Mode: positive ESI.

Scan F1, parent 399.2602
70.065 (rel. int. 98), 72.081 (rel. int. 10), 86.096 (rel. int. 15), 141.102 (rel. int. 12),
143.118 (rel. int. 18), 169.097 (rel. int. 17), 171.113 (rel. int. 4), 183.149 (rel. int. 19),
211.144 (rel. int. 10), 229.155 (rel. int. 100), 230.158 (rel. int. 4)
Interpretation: Tentatively CCC(C)C(NC(=O)C1CCCN1C(=O)C(NC(=O)C(C)N)C(C)C)C(=O)O or a related isomer (C19H34N4O5, [M+H]+). Observed at 3.1 min.
Structure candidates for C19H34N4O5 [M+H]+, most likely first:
  0.36 CCC(C)C(NC(=O)C1CCCN1C(=O)C(NC(=O)C(C)N)C(C)C)C(=O)O
  0.03 CC(C)CC(NC(=O)C1CCCN1C(=O)C(NC(=O)C(C)N)C(C)C)C(=O)O (in silico)
  0.61 other
Peak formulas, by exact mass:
  229.155 C11H21N2O3+
  211.144 C11H19N2O2+
  183.149 C10H19N2O+
  169.097 C8H13N2O2+
  143.118 C7H15N2O+
  141.102 C7H13N2O+
  86.096 C5H12N+
  72.081 C4H10N+
  70.065 C4H8N+

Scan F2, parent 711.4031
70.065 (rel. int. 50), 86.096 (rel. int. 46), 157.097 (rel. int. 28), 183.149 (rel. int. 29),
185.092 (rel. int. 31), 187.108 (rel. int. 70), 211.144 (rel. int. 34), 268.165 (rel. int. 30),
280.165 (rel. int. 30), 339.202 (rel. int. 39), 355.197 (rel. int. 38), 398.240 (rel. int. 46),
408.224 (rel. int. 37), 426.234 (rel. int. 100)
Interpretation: Small ions: 157.097 C7H13N2O2+, 86.096 C5H12N+, 70.065 C4H8N+. Often a marker: 86.096 (leucine or isoleucine immonium), 70.065 (proline immonium); isomers are possible. No confident formula. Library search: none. Observed at 3.1 min.

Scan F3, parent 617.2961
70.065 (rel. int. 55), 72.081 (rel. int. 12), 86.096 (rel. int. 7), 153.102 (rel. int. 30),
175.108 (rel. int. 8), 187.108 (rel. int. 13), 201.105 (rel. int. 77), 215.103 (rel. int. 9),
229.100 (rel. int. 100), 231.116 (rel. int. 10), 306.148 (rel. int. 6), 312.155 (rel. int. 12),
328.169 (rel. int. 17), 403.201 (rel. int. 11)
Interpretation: Ion formula probably C26H45N6O9S+. Another ion of the same compound would help confirm this. Observed at 3.1 min.
Peak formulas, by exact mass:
  312.155 C14H22N3O5+
  215.103 C9H15N2O4+
  201.105 C9H17N2OS+
  187.108 C8H15N2O3+
  175.108 C7H15N2O3+
  153.102 C8H13N2O+
  86.096 C5H12N+
  72.081 C4H10N+
  70.065 C4H8N+

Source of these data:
Organism listed for the study: Mammalia
Instrument: Q Exactive
Preparation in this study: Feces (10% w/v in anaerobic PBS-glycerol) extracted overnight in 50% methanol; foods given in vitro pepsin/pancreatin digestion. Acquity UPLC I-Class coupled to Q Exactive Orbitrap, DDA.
Material: in vitro digested food
Method: LC-MS/MS, Q Exactive, DDA
Extract: 50% methanol
Dataset: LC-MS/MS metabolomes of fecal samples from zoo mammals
